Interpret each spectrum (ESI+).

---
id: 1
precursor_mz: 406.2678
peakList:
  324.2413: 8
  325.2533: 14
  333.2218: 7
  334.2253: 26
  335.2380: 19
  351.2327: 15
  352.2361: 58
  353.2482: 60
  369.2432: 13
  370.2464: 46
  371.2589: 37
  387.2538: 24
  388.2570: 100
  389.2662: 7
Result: Composition C24H37O5+; not identified further. The selected precursor is its M+1 isotope peak. Elutes at 773 s.

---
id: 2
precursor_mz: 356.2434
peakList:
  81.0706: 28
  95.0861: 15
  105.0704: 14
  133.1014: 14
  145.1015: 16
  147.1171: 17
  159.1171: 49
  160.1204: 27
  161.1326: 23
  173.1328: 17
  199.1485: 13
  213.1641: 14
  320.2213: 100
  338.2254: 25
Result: Composition C19H34NO5+; not identified further. Confidence 0.93. Elutes at 793 s.
Annotated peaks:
81.0706 C6H9+
95.0861 C7H11+
105.0704 C8H9+
133.1014 C10H13+
145.1015 C11H13+
147.1171 C11H15+
159.1171 C12H15+ loss of C7H19NO5
161.1326 C12H17+ loss of C7H17NO5
173.1328 C13H17+ loss of C6H17NO5
213.1641 C16H21+ loss of C3H13NO5

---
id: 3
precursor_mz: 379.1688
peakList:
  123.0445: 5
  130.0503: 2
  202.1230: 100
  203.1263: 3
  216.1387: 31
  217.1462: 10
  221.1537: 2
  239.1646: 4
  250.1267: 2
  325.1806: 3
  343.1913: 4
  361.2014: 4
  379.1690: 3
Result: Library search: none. Tentative formulas, best first: C19H27N2O4S+ (83% of fragment height). Elutes at 783 s.

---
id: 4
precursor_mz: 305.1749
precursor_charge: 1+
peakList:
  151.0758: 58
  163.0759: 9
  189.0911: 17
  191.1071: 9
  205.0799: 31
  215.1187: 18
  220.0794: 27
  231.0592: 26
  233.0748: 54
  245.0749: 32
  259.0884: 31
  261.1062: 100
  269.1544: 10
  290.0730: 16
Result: Likely formula C18H24O4 ([M+H]+, ion C18H25O4+). Some main peaks are unassigned, so the spectrum may be mixed. Elutes at 815 s.

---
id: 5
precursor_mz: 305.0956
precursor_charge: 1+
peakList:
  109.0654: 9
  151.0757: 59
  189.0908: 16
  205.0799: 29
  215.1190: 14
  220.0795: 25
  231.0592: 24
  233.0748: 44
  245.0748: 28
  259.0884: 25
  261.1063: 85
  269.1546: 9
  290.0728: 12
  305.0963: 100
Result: Likely formula C15H16N2O3S ([M+H]+, ion C15H17N2O3S+). Confidence 0.84. Elutes at 815 s.
Annotated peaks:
109.0654 C7H9O+ loss of C8H8N2O2S
151.0757 C9H11O2+ loss of C6H6N2OS
205.0799 C11H13N2S+ loss of C4H4O3
215.1190 C13H15N2O+ loss of C2H2O2S
220.0795 C12H14NOS+ loss of C3H3NO2
231.0592 C12H11N2OS+ loss of C3H6O2
233.0748 C12H13N2OS+ loss of C3H4O2
245.0748 C13H13N2OS+ loss of C2H4O2
261.1063 C14H17N2OS+ loss of CO2
290.0728 C14H14N2O3S+•
305.0963 C15H17N2O3S+ precursor

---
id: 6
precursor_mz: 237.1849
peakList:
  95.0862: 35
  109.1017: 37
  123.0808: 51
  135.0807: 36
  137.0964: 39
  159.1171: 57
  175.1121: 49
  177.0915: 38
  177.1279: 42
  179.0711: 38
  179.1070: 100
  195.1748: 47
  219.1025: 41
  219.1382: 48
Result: Likely formula C15H24O2 ([M+H]+, ion C15H25O2+). Confidence 0.80. Elutes at 818 s.
Annotated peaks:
95.0862 C7H11+ loss of C8H14O2
109.1017 C8H13+ loss of C7H12O2
123.0808 C8H11O+ loss of C7H14O
135.0807 C9H11O+ loss of C6H14O
137.0964 C9H13O+ loss of C6H12O
159.1171 C12H15+ loss of C3H10O2
175.1121 C12H15O+ loss of C3H10O
177.1279 C12H17O+ loss of C3H8O
179.1070 C11H15O2+ loss of C4H10
195.1748 C13H23O+ loss of C2H2O

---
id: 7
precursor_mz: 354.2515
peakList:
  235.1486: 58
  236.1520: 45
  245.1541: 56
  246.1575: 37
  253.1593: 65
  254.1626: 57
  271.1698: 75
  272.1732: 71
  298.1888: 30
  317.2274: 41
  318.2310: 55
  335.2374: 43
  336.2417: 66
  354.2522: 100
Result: Composition C24H33O2+; not identified further. The selected precursor is its M+1 isotope peak. Confidence 0.98. Elutes at 807 s.

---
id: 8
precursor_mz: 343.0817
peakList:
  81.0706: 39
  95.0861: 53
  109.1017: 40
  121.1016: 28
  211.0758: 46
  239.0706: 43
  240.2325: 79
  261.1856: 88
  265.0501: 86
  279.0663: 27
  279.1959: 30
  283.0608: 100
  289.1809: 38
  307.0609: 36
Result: Likely formula C18H14O7 ([M+H]+, ion C18H15O7+). Elutes at 817 s.

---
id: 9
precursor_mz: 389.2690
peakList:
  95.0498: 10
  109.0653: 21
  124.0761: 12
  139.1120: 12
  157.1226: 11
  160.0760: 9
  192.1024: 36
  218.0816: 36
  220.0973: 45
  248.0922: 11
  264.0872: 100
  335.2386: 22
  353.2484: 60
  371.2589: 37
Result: Composition C24H37O4+; not identified further. Some main peaks are unassigned, so the spectrum may be mixed. Elutes at 776 s.

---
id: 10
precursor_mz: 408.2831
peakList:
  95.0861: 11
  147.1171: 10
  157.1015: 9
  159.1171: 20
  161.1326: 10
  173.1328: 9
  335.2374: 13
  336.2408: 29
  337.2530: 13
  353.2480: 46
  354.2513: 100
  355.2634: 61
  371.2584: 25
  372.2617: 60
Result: Tentative composition C24H39O5+. The selected precursor is its M+1 isotope peak. Elutes at 796 s.

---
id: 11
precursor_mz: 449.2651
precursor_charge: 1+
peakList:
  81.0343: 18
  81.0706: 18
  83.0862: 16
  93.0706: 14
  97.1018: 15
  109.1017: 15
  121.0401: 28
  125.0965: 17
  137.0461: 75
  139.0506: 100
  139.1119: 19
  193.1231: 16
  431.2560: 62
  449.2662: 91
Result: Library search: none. No formula scored well. Precursor loses H2O to 431.2560. Low-mass fragments fit 139.0506 C6H7N2O2+, 109.1017 C8H13+, 97.1018 C7H13+, 93.0706 C7H9+, 83.0862 C6H11+, 81.0706 C6H9+, 81.0343 C5H5O+. Elutes at 803 s.

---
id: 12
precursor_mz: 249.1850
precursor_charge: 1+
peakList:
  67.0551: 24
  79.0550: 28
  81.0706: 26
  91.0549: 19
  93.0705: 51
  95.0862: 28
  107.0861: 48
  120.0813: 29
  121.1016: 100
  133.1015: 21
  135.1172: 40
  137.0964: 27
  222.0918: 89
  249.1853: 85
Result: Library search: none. No formula scored well. Low-mass fragments fit 135.1172 C10H15+, 133.1015 C10H13+, 121.1016 C9H13+, 107.0861 C8H11+, 95.0862 C7H11+, 93.0705 C7H9+, 91.0549 C7H7+, 81.0706 C6H9+, 79.0550 C6H7+, 67.0551 C5H7+. Possible markers: 91.0549 (benzyl or tropylium). Elutes at 784 s.

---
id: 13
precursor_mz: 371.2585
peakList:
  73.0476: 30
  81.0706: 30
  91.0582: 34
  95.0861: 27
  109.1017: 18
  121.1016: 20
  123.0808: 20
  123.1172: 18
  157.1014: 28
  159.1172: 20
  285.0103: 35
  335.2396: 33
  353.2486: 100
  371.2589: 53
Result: Likely formula C24H38O5 ([M+H-2H2O]+, ion C24H35O3+). Class: Steroids and steroid derivatives. Confidence 0.75. Elutes at 783 s.
Annotated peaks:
81.0706 C6H9+
95.0861 C7H11+
109.1017 C8H13+
121.1016 C9H13+
123.0808 C8H11O+
123.1172 C9H15+
157.1014 C12H13+
159.1172 C12H15+
335.2396 C24H31O+ loss of 2 H2O
353.2486 C24H33O2+ loss of H2O
371.2589 C24H35O3+ precursor

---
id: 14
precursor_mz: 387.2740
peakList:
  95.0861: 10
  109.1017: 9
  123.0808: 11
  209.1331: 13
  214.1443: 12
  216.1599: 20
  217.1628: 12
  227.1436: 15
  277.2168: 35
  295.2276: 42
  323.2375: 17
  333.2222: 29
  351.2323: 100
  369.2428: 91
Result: Composition C21H39O6+; not identified further. A better scan would help confirm this. Some main peaks are unassigned, so the spectrum may be mixed. Elutes at 796 s.

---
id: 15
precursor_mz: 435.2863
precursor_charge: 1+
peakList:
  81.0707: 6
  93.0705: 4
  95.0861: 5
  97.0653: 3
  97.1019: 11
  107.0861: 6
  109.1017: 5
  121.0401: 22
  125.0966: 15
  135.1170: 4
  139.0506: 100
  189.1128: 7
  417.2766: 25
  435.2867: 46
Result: Likely formula C24H38N2O5 ([M+H]+, ion C24H39N2O5+). Confidence 0.88. Elutes at 815 s.
Annotated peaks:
81.0707 C6H9+
93.0705 C7H9+
95.0861 C7H11+
97.1019 C7H13+
107.0861 C8H11+
109.1017 C8H13+
121.0401 C6H5N2O+
125.0966 C8H13O+
135.1170 C10H15+
139.0506 C6H7N2O2+
189.1128 C9H17O4+
417.2766 C24H37N2O4+ loss of H2O
435.2867 C24H39N2O5+ precursor

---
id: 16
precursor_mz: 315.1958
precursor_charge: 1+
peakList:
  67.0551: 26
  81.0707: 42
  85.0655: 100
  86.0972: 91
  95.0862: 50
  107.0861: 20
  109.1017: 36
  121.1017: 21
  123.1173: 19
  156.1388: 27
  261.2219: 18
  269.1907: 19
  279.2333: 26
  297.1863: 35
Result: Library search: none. No formula scored well. Precursor loses H2O to 297.1863, CH2O2 to 269.1907. Low-mass fragments fit 123.1173 C9H15+, 121.1017 C9H13+, 109.1017 C8H13+, 107.0861 C8H11+, 95.0862 C7H11+, 86.0972 C5H12N+, 85.0655 C5H9O+, 81.0707 C6H9+, 67.0551 C5H7+. Possible markers: 86.0972 (leucine or isoleucine immonium). Elutes at 776 s.

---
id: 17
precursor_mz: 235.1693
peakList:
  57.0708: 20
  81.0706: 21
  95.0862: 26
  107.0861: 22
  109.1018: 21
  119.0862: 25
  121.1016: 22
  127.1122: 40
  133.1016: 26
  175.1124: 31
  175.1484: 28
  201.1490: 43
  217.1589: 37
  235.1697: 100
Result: Composition C15H23O2+; not identified further. Confidence 1.00. Elutes at 821 s.
Annotated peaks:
57.0708 C4H9+ loss of C11H14O2
81.0706 C6H9+ loss of C9H14O2
95.0862 C7H11+ loss of C8H12O2
107.0861 C8H11+ loss of C7H12O2
109.1018 C8H13+ loss of C7H10O2
119.0862 C9H11+ loss of C6H12O2
121.1016 C9H13+ loss of C6H10O2
127.1122 C8H15O+ loss of C7H8O
133.1016 C10H13+ loss of C5H10O2
175.1124 C12H15O+ loss of C3H8O
175.1484 C13H19+ loss of C2H4O2
217.1589 C15H21O+ loss of H2O
235.1697 C15H23O2+ precursor

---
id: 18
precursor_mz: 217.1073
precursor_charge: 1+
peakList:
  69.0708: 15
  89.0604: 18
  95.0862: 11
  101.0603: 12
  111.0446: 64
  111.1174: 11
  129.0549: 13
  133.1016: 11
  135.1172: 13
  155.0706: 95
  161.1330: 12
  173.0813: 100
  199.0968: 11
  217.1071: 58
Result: Likely formula C10H16O5 ([M+H]+, ion C10H17O5+). Confidence 0.76. Elutes at 800 s.
Annotated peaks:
69.0708 C5H9+ loss of C5H8O5
89.0604 C4H9O2+ loss of C6H8O3
95.0862 C7H11+ loss of C3H6O5
101.0603 C5H9O2+ loss of C5H8O3
111.0446 C6H7O2+ loss of C4H10O3
111.1174 C8H15+ loss of C2H2O5
129.0549 C6H9O3+ loss of C4H8O2
155.0706 C8H11O3+ loss of C2H6O2
173.0813 C8H13O4+ loss of C2H4O
199.0968 C10H15O4+ loss of H2O
217.1071 C10H17O5+ precursor
Ranked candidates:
Lactone G (AA-DEG), O=C1CCCCC(=O)OCCOCCO1 as [M+H]+, p=0.29
bis(2-hydroxyethyl) hexanedioate, O=C(CCCCC(=O)OCCO)OCCO as [M+H-H2O]+, p=0.05
other, p=0.66

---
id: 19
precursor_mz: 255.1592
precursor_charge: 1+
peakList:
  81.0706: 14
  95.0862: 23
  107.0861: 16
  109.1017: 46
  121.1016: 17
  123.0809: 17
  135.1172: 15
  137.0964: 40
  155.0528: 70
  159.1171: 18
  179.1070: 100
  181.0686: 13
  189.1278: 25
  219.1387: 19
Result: Likely formula C14H22O4 ([M+H]+, ion C14H23O4+). A better scan would help confirm this. Confidence 0.82. Elutes at 823 s.
Annotated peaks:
81.0706 C6H9+ loss of C8H14O4
95.0862 C7H11+ loss of C7H12O4
107.0861 C8H11+ loss of C6H12O4
109.1017 C8H13+ loss of C6H10O4
121.1016 C9H13+ loss of C5H10O4
123.0809 C8H11O+ loss of C6H12O3
135.1172 C10H15+ loss of C4H8O4
137.0964 C9H13O+ loss of C5H10O3
159.1171 C12H15+ loss of C2H8O4
179.1070 C11H15O2+ loss of C3H8O2
189.1278 C13H17O+ loss of CH6O3
219.1387 C14H19O2+ loss of 2 H2O

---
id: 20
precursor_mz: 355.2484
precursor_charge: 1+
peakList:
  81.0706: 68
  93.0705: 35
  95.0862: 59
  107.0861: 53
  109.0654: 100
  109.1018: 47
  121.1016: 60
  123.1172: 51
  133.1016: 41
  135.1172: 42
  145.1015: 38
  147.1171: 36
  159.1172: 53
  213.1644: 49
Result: Likely formula C20H34O5 ([M+H]+, ion C20H35O5+). Class: Prenol lipids. A better scan would help confirm this. Confidence 0.81. Elutes at 780 s.
Annotated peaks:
81.0706 C6H9+
93.0705 C7H9+
95.0862 C7H11+
107.0861 C8H11+
109.0654 C7H9O+
109.1018 C8H13+
121.1016 C9H13+
123.1172 C9H15+
133.1016 C10H13+
135.1172 C10H15+
145.1015 C11H13+
147.1171 C11H15+
159.1172 C12H15+ loss of C8H20O5

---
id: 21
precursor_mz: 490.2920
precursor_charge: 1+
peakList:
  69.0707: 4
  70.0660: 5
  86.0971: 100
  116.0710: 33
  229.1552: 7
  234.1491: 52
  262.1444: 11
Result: Tentative composition C26H40N3O6+. Class: Carboxylic acids and derivatives. Confidence 0.86. Elutes at 806 s.
Annotated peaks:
70.0660 C4H8N+
86.0971 C5H12N+
116.0710 C5H10NO2+
229.1552 C11H21N2O3+
234.1491 C14H20NO2+
262.1444 C15H20NO3+

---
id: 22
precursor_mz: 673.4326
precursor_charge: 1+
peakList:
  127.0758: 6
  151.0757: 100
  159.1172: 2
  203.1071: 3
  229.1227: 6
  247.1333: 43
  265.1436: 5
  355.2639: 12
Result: Tentative composition C39H61O9+. Confidence 0.58. Elutes at 794 s.
Annotated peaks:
127.0758 C7H11O2+
151.0757 C9H11O2+
229.1227 C15H17O2+
247.1333 C15H19O3+
265.1436 C15H21O4+
355.2639 C24H35O2+

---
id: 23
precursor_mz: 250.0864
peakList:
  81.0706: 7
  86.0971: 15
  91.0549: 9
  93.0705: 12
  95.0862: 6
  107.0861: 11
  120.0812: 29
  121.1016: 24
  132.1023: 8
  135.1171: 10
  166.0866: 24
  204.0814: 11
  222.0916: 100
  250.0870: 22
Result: Likely formula C16H11NO2 ([M+H]+, ion C16H12NO2+). Elutes at 785 s.

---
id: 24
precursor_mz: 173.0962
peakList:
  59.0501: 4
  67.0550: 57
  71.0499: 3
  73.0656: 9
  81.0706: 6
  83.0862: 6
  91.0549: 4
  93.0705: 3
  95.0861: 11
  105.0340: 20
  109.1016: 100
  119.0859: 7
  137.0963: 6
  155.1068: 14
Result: Tentative composition C12H13O+. Elutes at 783 s.

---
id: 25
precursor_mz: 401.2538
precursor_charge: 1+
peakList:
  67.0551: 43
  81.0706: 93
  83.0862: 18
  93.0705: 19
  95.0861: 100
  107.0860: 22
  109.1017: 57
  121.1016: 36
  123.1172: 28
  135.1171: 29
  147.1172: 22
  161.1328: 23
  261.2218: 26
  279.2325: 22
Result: Likely formula C21H36O7 ([M+H]+, ion C21H37O7+). Confidence 0.72. Elutes at 789 s.
Annotated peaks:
67.0551 C5H7+
81.0706 C6H9+
83.0862 C6H11+
93.0705 C7H9+
95.0861 C7H11+
107.0860 C8H11+
109.1017 C8H13+
121.1016 C9H13+
123.1172 C9H15+
135.1171 C10H15+
147.1172 C11H15+
161.1328 C12H17+
261.2218 C18H29O+ loss of C3H8O6
279.2325 C18H31O2+ loss of C3H6O5

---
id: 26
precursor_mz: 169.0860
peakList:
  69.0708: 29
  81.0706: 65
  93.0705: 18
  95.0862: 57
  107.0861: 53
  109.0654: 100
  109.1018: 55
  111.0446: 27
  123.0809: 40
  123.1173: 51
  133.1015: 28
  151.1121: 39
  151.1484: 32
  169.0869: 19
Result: Likely formula C9H12O3 ([M+H]+, ion C9H13O3+). A better scan would help confirm this. Confidence 0.78. Elutes at 824 s.
Annotated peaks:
69.0708 C5H9+ loss of C4H4O3
81.0706 C6H9+ loss of C3H4O3
93.0705 C7H9+ loss of C2H4O3
95.0862 C7H11+ loss of C2H2O3
107.0861 C8H11+ loss of CH2O3
109.0654 C7H9O+ loss of C2H4O2
111.0446 C6H7O2+ loss of C3H6O
123.0809 C8H11O+ loss of CH2O2
169.0869 C9H13O3+ precursor

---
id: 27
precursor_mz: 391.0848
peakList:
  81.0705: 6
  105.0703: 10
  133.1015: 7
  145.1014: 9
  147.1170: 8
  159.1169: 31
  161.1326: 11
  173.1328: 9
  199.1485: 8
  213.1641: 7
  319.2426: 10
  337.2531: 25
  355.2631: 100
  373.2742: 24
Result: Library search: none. No formula scored well. Low-mass fragments fit 173.1328 C13H17+, 161.1326 C12H17+, 159.1169 C12H15+, 147.1170 C11H15+, 145.1014 C11H13+, 133.1015 C10H13+, 105.0703 C8H9+, 81.0705 C6H9+. Elutes at 823 s.

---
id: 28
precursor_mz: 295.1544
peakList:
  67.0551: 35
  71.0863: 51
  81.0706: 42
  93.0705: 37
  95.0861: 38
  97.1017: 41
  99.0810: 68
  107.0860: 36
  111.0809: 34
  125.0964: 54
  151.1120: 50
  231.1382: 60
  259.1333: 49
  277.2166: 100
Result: Likely formula C16H22O5 ([M+H]+, ion C16H23O5+). Confidence 0.81. Elutes at 777 s.
Annotated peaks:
67.0551 C5H7+
71.0863 C5H11+
81.0706 C6H9+
93.0705 C7H9+
95.0861 C7H11+
97.1017 C7H13+ loss of C9H10O5
99.0810 C6H11O+ loss of C10H12O4
107.0860 C8H11+ loss of C8H12O5
111.0809 C7H11O+ loss of C9H12O4
125.0964 C8H13O+ loss of C8H10O4
151.1120 C10H15O+ loss of C6H8O4
231.1382 C15H19O2+ loss of CH2O2 + H2O
259.1333 C16H19O3+ loss of 2 H2O

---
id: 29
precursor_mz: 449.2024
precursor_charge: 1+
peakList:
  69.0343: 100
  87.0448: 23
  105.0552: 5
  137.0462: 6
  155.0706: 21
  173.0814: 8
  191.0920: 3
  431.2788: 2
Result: Tentatively CC(O)CC(=O)OC(C)CC(=O)OC(C)CC(=O)OC(C)CC(=O)OC(C)CC(=O)O (C20H32O11, [M+H]+). Class: Carboxylic acids and derivatives. Confidence 0.55. Elutes at 774 s.
Annotated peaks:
69.0343 C4H5O+
87.0448 C4H7O2+
105.0552 C4H9O3+
155.0706 C8H11O3+
173.0814 C8H13O4+
Ranked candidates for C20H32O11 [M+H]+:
CC(O)CC(=O)OC(C)CC(=O)OC(C)CC(=O)OC(C)CC(=O)OC(C)CC(=O)O, p=0.55
other, p=0.45

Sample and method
Organism or sample type: Mus musculus
Mass spectrometer: Q-Exactive
Preparation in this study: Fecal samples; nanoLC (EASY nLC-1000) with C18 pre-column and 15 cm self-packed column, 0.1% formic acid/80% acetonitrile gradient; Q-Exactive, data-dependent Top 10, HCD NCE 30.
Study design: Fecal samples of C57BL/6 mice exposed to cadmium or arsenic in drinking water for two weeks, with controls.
This injection: method: nanoLC Q-Exactive positive DDA; material: feces; medium: drinking water; strain: C57BL/6; time: 2 weeks exposure
Title: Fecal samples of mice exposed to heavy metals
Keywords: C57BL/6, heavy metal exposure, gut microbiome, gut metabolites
